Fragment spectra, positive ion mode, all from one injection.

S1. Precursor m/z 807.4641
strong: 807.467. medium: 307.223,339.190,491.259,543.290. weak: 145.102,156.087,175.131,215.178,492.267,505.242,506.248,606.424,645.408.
Neutral losses: C6H10O5 to 645.408. Fragments with one fitting formula: 145.102 C11H13+. No formula scored well. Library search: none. Observed at 8.4 min.

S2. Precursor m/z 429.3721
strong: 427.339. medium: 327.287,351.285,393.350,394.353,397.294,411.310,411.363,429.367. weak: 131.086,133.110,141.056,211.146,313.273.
Best ion formula, uncertain: C29H49O2+. Much of the strong signal is not assigned to this ion. Observed at 8.6 min.

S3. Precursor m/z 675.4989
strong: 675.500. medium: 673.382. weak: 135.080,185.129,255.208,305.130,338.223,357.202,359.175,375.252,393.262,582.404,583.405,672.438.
No formula scored well. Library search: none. Observed at 8.9 min.

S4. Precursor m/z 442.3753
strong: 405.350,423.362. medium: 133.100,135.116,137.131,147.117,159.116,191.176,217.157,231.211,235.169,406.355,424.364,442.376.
Neutral losses: 2 H2O to 406.355. Fragments with one fitting formula: 147.117 C11H15+. No formula scored well. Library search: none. Observed at 8.5 min.

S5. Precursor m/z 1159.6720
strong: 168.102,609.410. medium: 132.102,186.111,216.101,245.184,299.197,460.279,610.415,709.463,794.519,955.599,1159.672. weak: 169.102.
No formula scored well. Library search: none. Observed at 8.7 min.

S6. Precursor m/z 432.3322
strong: 313.273 [C19H37O3+ (C4H9NO3 lost)],397.296 [C23H41O5+ (H2O + NH3 lost)]. medium: 398.298. weak: 141.054 [C7H9O3+],159.065 [C7H11O4+],314.277.
Best ion formula, uncertain: C23H46NO6+. Observed at 8.3 min.

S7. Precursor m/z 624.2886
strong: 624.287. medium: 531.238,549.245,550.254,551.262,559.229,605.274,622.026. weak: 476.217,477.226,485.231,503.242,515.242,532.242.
No formula scored well. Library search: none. Observed at 8.6 min.

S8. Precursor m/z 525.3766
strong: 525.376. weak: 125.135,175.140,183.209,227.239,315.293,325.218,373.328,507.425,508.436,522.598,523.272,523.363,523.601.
Best ion formula, uncertain: C28H54NaO7+. A better scan would help confirm this. Observed at 8.8 min.

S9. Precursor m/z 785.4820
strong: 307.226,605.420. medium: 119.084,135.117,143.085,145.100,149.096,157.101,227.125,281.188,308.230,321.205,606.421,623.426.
Neutral losses: C6H10O5 to 623.426, C6H12O6 to 605.420. Fragments with one fitting formula: 157.101 C12H13+, 135.117 C10H15+. No formula scored well. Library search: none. Observed at 8.4 min.

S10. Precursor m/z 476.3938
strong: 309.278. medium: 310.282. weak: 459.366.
Ion formula C26H54NO6+; adduct and structure open. Much of the strong signal is not assigned to this ion. Observed at 8.9 min.

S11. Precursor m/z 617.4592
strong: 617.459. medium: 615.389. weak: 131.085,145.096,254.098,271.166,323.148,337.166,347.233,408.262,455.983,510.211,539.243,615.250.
No formula scored well. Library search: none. Observed at 8.6 min.

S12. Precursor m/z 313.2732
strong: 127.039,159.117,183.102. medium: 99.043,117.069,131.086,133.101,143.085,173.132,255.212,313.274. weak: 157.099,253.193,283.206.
Best ion formula, uncertain: C19H37O3+. This spectrum alone may not be enough to confirm it. Observed at 8.4 min.

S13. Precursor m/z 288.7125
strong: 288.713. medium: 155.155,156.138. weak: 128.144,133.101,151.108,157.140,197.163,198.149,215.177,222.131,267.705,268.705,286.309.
Neutral losses: HF to 268.705. No formula scored well. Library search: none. Observed at 8.9 min.

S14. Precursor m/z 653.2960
strong: 653.295 [precursor]. medium: 537.247 [C32H33N4O4+ (C5H8O3 lost)],551.264 [C33H35N4O4+ (C4H6O3 lost)],552.269,553.273. weak: 295.186 [C12H27N2O6+],337.196,479.244,480.253 [C32H34NO3+ (C5H7N3O4 lost)],492.251,493.262,547.226 [C34H31N2O5+ (C3H10N2O2 lost)],650.403,651.403.
C37H41N4O7+; most likely C37H40N4O7 as [M+H]+. No structure assigned. A better scan would help confirm this. Observed at 8.9 min.

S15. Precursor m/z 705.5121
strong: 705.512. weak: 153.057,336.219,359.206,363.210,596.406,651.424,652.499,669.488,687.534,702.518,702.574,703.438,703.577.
Best ion formula, uncertain: C36H74NaO11+. This ion alone may not settle the call. Observed at 8.4 min.

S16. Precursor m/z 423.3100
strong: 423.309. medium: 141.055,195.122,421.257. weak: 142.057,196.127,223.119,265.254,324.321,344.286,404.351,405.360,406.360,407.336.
Fragments with one fitting formula: 141.055 C7H9O3+. No formula scored well. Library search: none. Observed at 8.3 min.

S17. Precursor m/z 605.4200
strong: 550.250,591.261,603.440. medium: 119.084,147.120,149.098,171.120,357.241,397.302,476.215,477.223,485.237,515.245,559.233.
No formula scored well. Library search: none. Observed at 8.4 min.

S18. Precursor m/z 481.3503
strong: 481.351 [precursor]. weak: 123.116 [C9H15+],133.085,133.101 [C10H13+],177.116,239.149 [C10H23O6+],240.151,311.290,341.280,365.302 [C21H42NaO3+ (C5H8O3 lost)],449.328,479.360.
Tentatively the lipid FA 18:1 ester of tetraethylene glycol (C26H50O6, [M+Na]+). This ion alone may not settle the call. Observed at 8.8 min.

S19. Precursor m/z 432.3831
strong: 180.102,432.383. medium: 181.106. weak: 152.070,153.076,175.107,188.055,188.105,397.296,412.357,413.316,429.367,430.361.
Ranked ion formulas (unconfirmed): C28H50NO2+ 0.34. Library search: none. Observed at 8.9 min.

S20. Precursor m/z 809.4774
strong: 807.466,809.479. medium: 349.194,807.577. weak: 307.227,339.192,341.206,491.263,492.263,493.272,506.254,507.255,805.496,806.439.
No formula scored well. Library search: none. Observed at 8.7 min.

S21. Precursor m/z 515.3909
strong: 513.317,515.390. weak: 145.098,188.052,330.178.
Best ion formula, uncertain: C27H56NaO7+. This ion alone may not settle the call. Observed at 8.6 min.

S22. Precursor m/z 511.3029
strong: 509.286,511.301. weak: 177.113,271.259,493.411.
Best ion formula, uncertain: C29H44NaO6+. Observed at 8.3 min.

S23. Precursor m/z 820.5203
strong: 307.227 [C19H31O3+]. medium: 105.069 [C8H9+],131.084,147.115,157.102 [C12H13+],159.114,173.132 [C13H17+],201.123,283.205 [C20H27O+],605.422 [C32H61O10+],607.436 [C39H59O5+],608.434. weak: 305.212 [C19H29O3+],779.434.
Best ion formula, uncertain: C45H74NO12+. Observed at 8.3 min.

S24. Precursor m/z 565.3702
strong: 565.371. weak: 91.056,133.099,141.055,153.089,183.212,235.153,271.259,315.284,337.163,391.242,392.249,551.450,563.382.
Fragments with one fitting formula: 141.055 C7H9O3+. No formula scored well. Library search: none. Observed at 8.7 min.

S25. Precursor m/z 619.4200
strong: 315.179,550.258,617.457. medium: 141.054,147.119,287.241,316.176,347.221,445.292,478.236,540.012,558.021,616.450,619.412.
Best ion formula, uncertain: C36H59O8+. Much of the strong signal is not assigned to this ion. Observed at 8.9 min.

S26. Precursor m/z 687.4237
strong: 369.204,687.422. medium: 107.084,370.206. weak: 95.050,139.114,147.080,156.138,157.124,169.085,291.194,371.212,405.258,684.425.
Fragments with one fitting formula: 95.050 C6H7O+. No formula scored well. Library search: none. Observed at 8.9 min.

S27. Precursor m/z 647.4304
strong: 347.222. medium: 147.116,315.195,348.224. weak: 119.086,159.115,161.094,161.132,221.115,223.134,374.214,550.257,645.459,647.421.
Fragments with one fitting formula: 147.116 C11H15+, 119.086 C9H11+. No formula scored well. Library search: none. Observed at 8.9 min.

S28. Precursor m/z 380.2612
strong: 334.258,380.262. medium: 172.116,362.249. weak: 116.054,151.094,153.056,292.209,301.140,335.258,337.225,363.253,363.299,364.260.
Neutral losses: H2O to 362.249. Ranked ion formulas (unconfirmed): C22H38NO2S+ 0.14. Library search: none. Observed at 8.4 min.

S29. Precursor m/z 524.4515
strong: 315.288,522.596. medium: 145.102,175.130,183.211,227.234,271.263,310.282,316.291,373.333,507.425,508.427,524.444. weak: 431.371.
Neutral losses: NH3 to 507.425. Fragments with one fitting formula: 145.102 C11H13+. No formula scored well. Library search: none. Observed at 8.8 min.

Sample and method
Species: Cyanobacteria
Acquired on: maXis
Data set: Cyanobacteria Plate 32 33 34
